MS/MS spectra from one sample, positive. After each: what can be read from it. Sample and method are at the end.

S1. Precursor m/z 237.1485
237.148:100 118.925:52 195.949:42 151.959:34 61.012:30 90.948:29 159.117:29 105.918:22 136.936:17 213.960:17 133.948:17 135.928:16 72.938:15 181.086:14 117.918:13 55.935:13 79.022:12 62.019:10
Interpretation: C14H21O3+; most likely C14H20O3 as [M+H]+. No structure assigned. Some main peaks are unassigned, so the spectrum may be mixed. Retention 141 s.

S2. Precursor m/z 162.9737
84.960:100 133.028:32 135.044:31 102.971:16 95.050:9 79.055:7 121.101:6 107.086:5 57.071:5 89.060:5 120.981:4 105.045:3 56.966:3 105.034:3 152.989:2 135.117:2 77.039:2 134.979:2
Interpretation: Probably not a sample metabolite as such: calcium adduct ion, CaC3H7O3S+. Retention 139 s.

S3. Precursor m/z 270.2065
99.045:100[C5H7O2+] 149.097:43 207.138:29[C13H19O2+] 71.050:12[C4H7O+] 151.076:6 131.086:6[C10H11+] 247.047:5 189.128:5[C13H17O+] 158.995:4 91.055:4 229.075:4 70.066:4 147.117:4 171.117:3
Interpretation: Best ion formula, uncertain: C15H28NO3+. Retention 126 s.

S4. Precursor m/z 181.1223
84.960:100 85.029:93[C4H5O2+] 181.122:58[C11H17O2+ (precursor)] 116.972:34 163.112:26[C11H15O+] 71.050:26[C4H7O+] 135.117:22[C10H15+] 93.070:20[C7H9+] 107.086:20[C8H11+] 121.102:15[C9H13+] 95.086:13[C7H11+] 139.112:11[C9H15O+] 79.055:11[C6H7+] 162.974:10 145.102:10[C11H13+] 152.952:10 81.071:10[C6H9+] 102.971:10
Interpretation: C11H17O2+; most likely C11H16O2 as [M+H]+. No structure assigned. This scan alone may not settle the call. Retention 146 s.
Chance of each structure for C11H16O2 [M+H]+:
2-methyl-1-oxaspiro[5.5]undec-2-en-4-one, CC1=CC(=O)CC2(CCCCC2)O1 10%
something else 90%

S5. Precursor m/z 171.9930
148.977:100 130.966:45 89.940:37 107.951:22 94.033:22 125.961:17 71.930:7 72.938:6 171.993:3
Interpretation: Reads as inorganic or metal-containing ion. Retention 139 s.

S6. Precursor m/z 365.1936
365.196:100[C18H30NaO6+ (precursor)] 161.058:55[C8H10NaO2+] 249.110:51[C12H18NaO4+] 277.142:23[C14H22NaO4+] 177.090:12[C9H14NaO2+] 245.115:8[C13H18NaO3+] 333.168:8[C17H26NaO5+] 233.116:7[C12H18NaO3+] 189.089:7[C10H14NaO2+] 249.133:2[C11H21O6+] 273.185:2 215.103:2 231.098:2 95.086:2 138.971:2 125.855:2 177.055:2 95.050:1
Interpretation: C18H30NaO6+; most likely C18H30O6 as [M+Na]+. No structure assigned. This scan alone may not settle the call. Retention 160 s.

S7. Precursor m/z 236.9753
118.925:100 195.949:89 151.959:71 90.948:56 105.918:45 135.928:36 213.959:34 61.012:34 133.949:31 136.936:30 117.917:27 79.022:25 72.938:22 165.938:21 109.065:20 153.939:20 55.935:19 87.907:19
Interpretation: Reads as inorganic or metal-containing ion. Retention 181 s.

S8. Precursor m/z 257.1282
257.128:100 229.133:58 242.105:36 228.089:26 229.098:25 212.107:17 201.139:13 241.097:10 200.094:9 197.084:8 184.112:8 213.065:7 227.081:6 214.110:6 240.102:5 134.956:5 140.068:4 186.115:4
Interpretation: The ion is C15H17N2O2+. Retention 142 s.

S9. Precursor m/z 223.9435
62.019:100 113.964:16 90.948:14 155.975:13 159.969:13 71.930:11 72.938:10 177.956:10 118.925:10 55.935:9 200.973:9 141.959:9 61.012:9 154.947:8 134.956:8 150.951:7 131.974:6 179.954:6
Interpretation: Reads as inorganic or metal-containing ion. Retention 169 s.

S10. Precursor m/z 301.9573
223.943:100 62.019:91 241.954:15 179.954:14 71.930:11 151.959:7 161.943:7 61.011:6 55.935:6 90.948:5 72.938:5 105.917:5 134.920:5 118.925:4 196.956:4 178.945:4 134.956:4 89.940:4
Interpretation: Reads as inorganic or metal-containing ion. Retention 117 s.

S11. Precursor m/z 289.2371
69.071:100[C5H9+] 83.086:89[C6H11+] 97.102:84[C7H13+] 95.086:82[C7H11+] 81.071:78[C6H9+] 217.195:69[C16H25+] 235.206:54[C16H27O+] 93.070:53[C7H9+] 121.101:53[C9H13+] 253.217:48[C16H29O2+] 137.096:46[C9H13O+] 135.117:43[C10H15+] 55.055:41[C4H7+] 119.086:40[C9H11+] 109.101:39[C8H13+] 111.117:39[C8H15+] 67.055:38[C5H7+] 133.101:37[C10H13+]
Interpretation: C16H33O4+; most likely C16H32O4 as [M+H]+. No structure assigned. Class: Fatty Acyls. Retention 178 s.
Chance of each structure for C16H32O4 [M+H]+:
10,16-dihydroxyhexadecanoic acid, O=C(O)CCCCCCCCC(O)CCCCCCO 13%
9,16-dihydroxy-palmitic acid, O=C(O)CCCCCCCC(O)CCCCCCCO 5%
11,16-dihydroxyhexadecanoic acid, O=C(O)CCCCCCCCCC(O)CCCCCO 3%
something else 79%

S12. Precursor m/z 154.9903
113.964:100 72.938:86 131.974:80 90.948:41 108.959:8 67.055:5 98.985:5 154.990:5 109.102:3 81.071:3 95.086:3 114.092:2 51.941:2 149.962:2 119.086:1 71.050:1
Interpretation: Reads as inorganic or metal-containing ion. Retention 167 s.

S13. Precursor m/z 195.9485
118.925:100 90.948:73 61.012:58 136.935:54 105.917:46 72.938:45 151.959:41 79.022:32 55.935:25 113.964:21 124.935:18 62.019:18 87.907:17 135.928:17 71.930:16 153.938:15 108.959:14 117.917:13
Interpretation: Reads as inorganic or metal-containing ion. Retention 135 s.

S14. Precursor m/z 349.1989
349.199:100[C18H30NaO5+ (precursor)] 261.147:79[C14H22NaO3+] 261.111:14[C13H18NaO4+] 317.173:10[C17H26NaO4+] 331.188:9 271.167:6[C16H24NaO2+] 289.178:3[C16H26NaO3+] 235.095:3 233.115:3 275.163:3 332.197:2 131.085:2 249.145:2 204.054:1 118.154:1 169.076:1 83.011:1 107.109:1
Interpretation: C18H30NaO5+; most likely C18H30O5 as [M+Na]+. No structure assigned. Retention 153 s.

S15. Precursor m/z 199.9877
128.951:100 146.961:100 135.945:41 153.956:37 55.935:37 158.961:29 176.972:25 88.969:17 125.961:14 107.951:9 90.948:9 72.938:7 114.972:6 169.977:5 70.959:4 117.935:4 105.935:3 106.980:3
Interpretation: Reads as inorganic or metal-containing ion. Retention 182 s.

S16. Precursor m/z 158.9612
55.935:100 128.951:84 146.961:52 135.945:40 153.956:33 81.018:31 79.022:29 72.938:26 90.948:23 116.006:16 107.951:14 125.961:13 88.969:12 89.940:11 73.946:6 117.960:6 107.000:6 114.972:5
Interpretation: Reads as inorganic or metal-containing ion. Retention 117 s.

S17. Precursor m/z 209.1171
185.964:100 99.045:55[C5H7O2+] 134.920:46 133.101:38[C10H13+] 149.096:37[C10H13O+] 167.954:36 191.106:28 131.086:25[C10H11+] 93.070:24[C7H9+] 81.071:24[C6H9+] 145.101:23[C11H13+] 163.112:23[C11H15O+] 153.091:22[C9H13O2+] 109.065:20[C7H9O+] 107.086:19[C8H11+] 105.070:19[C8H9+] 71.050:18[C4H7O+] 111.081:17[C7H11O+]
Interpretation: The ion is C12H17O3+. This scan alone may not settle the call. Retention 119 s.

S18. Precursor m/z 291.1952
291.196:100[C18H27O3+ (precursor)] 273.184:85 81.071:65[C6H9+] 93.070:34[C7H9+] 105.070:32[C8H9+] 145.101:32[C11H13+] 109.065:29[C7H9O+] 69.071:28[C5H9+] 135.080:27[C9H11O+] 67.055:26[C5H7+] 79.055:25[C6H7+] 119.086:25[C9H11+] 95.086:21[C7H11+] 131.086:20[C10H11+] 121.065:20[C8H9O+] 147.080:18[C10H11O+] 81.034:17[C5H5O+] 107.086:12[C8H11+]
Interpretation: The ion is C18H27O3+. Retention 125 s.

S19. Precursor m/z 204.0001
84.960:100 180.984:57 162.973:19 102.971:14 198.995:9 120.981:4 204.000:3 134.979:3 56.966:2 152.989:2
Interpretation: Reads as inorganic or metal-containing ion. Retention 125 s.

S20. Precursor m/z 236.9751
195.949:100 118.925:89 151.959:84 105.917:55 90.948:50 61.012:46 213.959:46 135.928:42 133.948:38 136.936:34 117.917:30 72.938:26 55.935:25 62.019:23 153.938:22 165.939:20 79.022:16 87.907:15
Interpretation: Reads as inorganic or metal-containing ion. Retention 129 s.

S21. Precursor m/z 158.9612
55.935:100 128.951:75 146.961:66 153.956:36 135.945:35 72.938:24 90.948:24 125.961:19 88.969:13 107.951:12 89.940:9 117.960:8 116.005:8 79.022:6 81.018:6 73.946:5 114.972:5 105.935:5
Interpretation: Reads as inorganic or metal-containing ion. Retention 182 s.

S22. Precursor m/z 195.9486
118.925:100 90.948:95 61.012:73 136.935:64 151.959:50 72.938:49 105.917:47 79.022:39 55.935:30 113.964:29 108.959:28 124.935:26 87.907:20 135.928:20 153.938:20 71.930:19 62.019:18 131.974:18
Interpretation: Reads as inorganic or metal-containing ion. Retention 171 s.

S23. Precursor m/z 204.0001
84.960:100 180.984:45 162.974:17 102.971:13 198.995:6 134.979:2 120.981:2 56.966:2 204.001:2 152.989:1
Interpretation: Reads as inorganic or metal-containing ion. Retention 150 s.

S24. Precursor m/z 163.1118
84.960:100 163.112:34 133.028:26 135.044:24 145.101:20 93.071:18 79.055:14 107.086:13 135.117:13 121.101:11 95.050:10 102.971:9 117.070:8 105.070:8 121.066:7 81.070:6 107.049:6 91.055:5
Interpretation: The ion is C11H15O+. Retention 142 s.

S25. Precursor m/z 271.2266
69.071:100[C5H9+] 95.086:82[C7H11+] 81.071:73[C6H9+] 97.102:73[C7H13+] 83.086:70[C6H11+] 217.195:46[C16H25+] 55.055:45[C4H7+] 67.055:43[C5H7+] 121.101:41[C9H13+] 135.117:37[C10H15+] 109.102:37[C8H13+] 235.206:33[C16H27O+] 93.071:31[C7H9+] 133.101:31[C10H13+] 111.117:28[C8H15+] 147.117:24[C11H15+] 161.132:24 253.217:22[C16H29O2+]
Interpretation: The ion is C16H31O3+. Class: Fatty Acyls. Retention 177 s.

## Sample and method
Organism: Solanum melongena
MS platform: Q Exactive
Extract: ethyl acetate (100%)
Method: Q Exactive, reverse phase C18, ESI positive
Material: leaves
Title: sdiv ecometabolomics toydataset
Keywords: ecometabolomics
MassIVE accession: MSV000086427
